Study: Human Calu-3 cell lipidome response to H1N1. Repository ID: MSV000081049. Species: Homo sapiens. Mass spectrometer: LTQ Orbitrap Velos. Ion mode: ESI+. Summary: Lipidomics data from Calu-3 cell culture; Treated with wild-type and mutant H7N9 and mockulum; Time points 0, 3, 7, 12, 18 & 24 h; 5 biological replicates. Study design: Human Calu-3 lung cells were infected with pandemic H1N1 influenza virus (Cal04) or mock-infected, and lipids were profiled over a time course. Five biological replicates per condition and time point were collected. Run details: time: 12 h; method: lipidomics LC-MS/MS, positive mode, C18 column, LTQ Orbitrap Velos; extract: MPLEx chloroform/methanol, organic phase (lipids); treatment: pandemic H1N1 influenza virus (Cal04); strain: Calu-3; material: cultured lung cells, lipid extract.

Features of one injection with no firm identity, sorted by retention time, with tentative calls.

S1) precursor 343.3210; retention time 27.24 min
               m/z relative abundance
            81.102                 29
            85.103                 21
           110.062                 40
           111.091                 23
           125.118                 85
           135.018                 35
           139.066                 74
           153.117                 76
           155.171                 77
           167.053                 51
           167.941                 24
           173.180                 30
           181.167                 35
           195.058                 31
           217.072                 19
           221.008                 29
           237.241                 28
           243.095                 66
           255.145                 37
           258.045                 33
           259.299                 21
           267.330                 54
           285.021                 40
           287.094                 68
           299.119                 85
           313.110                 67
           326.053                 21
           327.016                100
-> Tentative composition C21H43O3+.

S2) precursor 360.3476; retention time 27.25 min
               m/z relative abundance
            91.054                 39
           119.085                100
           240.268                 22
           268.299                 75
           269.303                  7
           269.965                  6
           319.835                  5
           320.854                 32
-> Tentative composition C21H46NO3+. A better scan would help confirm this. (p = 0.69).
Peak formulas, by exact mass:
m/z 268.299 C18H38N+ (loss of C3H8O3)
m/z 240.268 C16H34N+
m/z 119.085 C9H11+
m/z 91.054 C7H7+
Possible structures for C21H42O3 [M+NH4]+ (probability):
Propylene glycol monostearate, CCCCCCCCCCCCCCCCCC(=O)OCC(C)O 0.14
not listed 0.86

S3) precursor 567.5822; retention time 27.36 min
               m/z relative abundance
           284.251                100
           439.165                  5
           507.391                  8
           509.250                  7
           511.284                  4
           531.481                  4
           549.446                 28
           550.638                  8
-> The ion is C36H75N2O2+. A better scan would help confirm this.

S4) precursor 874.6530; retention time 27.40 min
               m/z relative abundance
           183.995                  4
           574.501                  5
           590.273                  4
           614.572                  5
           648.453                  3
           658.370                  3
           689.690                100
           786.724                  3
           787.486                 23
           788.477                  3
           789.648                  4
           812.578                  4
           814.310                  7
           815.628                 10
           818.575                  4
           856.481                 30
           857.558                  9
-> Tentative composition C48H93NO10P+. A better scan would help confirm this.

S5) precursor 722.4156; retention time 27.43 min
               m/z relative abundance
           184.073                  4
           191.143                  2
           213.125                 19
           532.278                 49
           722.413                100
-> Tentatively Antioxidant TH-1790, Cc1cc(C(C)(C)C)c(O)c(C)c1Cn1c(=O)n(Cc2c(C)cc(C(C)(C)C)c(O)c2C)c(=O)n(Cc2c(C)cc(C(C)(C)C)c(O)c2C)c1=O (C42H57N3O6, [M+Na]+). Likely class: Benzene and substituted derivatives. (p = 0.57).
Peak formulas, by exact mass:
m/z 722.413 precursor
m/z 213.125 C13H18NaO+
m/z 191.143 C13H19O+
m/z 184.073 C10H11NNaO+
Possible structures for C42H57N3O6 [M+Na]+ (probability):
Antioxidant TH-1790, Cc1cc(C(C)(C)C)c(O)c(C)c1Cn1c(=O)n(Cc2c(C)cc(C(C)(C)C)c(O)c2C)c(=O)n(Cc2c(C)cc(C(C)(C)C)c(O)c2C)c1=O 0.57
CCc1cc(Cn2c(=O)n(Cc3cc(CC)c(O)c(C(C)(C)C)c3)c(=O)n(Cc3cc(CC)c(O)c(C(C)(C)C)c3)c2=O)cc(C(C)(C)C)c1O 0.04
CC(C)c1cc(Cn2c(=O)n(Cc3cc(C(C)C)c(O)c(C(C)C)c3)c(=O)n(Cc3cc(C(C)C)c(O)c(C(C)C)c3)c2=O)cc(C(C)C)c1O 0.04
not listed 0.35

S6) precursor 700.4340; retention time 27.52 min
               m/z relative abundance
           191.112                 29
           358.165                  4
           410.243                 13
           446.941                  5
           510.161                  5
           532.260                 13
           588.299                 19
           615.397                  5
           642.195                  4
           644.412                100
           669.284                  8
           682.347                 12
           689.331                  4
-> Tentative composition C42H58N3O6+. This ion alone may not settle the call.

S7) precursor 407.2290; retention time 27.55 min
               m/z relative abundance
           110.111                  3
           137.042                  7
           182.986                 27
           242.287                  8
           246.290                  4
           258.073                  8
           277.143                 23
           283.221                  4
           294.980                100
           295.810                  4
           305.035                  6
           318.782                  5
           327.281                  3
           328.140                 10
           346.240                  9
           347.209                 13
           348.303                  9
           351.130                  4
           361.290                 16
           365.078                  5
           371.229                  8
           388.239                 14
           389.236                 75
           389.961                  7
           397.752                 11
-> The ion is C20H39O4S2+. A better scan would help confirm this.

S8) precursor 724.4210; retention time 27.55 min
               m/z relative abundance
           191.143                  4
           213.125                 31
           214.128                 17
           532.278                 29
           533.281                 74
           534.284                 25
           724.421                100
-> Tentative composition C42H57N3NaO6+. What was isolated is the M+2 isotope of that ion. (p = 0.59)

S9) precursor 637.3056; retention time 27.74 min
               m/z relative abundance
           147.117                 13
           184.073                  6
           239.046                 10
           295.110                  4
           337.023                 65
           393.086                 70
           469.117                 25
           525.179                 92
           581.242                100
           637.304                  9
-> Tentative composition C33H51O8P2+. (p = 0.58).
Peak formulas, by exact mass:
m/z 637.304 precursor
m/z 581.242 C29H43O8P2+ (loss of C4H8)
m/z 525.179 C25H35O8P2+
m/z 469.117 C21H27O8P2+
m/z 393.086 C15H23O8P2+
m/z 337.023 C11H15O8P2+
m/z 295.110 C15H20O4P+
m/z 239.046 C11H12O4P+
m/z 147.117 C11H15+
Possible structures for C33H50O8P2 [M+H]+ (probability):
CC(C)(C)c1ccc(OP2(=O)OCC3(CO2)COP(=O)(Oc2ccc(C(C)(C)C)cc2C(C)(C)C)OC3)c(C(C)(C)C)c1 0.28
not listed 0.72

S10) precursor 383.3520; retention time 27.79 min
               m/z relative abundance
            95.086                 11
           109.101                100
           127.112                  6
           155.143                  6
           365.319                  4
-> Likely formula C24H46O3 ([M+H]+, ion C24H47O3+). (p = 0.87).
Peak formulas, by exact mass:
m/z 155.143 C10H19O+
m/z 127.112 C8H15O+
m/z 109.101 C8H13+
m/z 95.086 C7H11+

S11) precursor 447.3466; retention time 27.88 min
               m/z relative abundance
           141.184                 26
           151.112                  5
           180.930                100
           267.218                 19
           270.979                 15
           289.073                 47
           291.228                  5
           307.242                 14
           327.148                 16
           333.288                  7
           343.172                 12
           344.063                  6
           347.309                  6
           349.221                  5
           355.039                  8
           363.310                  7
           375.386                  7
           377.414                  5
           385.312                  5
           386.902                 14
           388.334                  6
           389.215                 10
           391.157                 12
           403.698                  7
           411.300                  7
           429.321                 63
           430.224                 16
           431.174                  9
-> Tentative composition C28H47O4+. A better scan would help confirm this.

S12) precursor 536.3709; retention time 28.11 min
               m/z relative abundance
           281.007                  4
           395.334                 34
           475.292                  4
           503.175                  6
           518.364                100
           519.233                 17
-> The ion is C27H55NO7P+. A better scan would help confirm this.

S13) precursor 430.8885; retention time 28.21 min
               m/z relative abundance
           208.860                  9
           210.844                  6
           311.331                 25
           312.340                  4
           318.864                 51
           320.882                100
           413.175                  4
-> Reads as inorganic or metal-containing ion. A better scan would help confirm this. (p = 0.78)

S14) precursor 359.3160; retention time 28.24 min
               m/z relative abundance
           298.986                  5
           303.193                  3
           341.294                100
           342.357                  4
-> Tentative composition C21H43O4+. This ion alone may not settle the call.

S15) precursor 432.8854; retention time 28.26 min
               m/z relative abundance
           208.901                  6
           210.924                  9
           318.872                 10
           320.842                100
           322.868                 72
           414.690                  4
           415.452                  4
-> Reads as inorganic or metal-containing ion. (p = 0.80)

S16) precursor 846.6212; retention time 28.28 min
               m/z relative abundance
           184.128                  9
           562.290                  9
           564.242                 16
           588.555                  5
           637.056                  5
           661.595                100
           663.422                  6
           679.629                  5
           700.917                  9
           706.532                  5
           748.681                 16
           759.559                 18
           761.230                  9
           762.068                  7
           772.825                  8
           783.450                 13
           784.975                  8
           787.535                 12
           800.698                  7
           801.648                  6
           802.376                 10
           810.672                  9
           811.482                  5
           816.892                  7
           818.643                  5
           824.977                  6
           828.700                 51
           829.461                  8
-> A weak lead: PS 40:1, C46H88NO10P, [M+H]+. A better scan would help confirm this. (p = 0.67).
Peak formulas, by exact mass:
m/z 759.559 C45H78NO6P+•
m/z 663.422 C34H64O10P+
m/z 661.595 C39H81O7+
m/z 588.555 C35H74NO5+

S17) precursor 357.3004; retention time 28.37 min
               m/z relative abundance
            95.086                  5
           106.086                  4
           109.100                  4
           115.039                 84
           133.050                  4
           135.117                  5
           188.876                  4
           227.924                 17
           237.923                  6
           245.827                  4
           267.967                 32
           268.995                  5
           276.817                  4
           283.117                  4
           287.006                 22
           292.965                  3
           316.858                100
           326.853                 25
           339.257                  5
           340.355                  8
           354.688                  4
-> Tentative composition C21H41O4+. Much of the strong signal is not assigned to this ion.

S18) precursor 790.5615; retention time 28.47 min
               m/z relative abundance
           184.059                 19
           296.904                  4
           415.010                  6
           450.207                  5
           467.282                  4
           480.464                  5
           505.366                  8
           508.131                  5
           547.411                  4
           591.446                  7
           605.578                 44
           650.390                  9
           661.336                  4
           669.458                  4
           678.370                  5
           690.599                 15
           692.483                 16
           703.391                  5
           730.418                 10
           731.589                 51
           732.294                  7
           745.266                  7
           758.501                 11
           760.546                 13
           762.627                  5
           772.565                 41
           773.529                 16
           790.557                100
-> Tentative composition C42H81NO10P+. A better scan would help confirm this.

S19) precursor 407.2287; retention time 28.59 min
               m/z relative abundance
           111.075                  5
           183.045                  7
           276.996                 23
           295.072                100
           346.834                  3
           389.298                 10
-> The ion is C20H39O4S2+. A better scan would help confirm this. Much of the strong signal is not assigned to this ion.
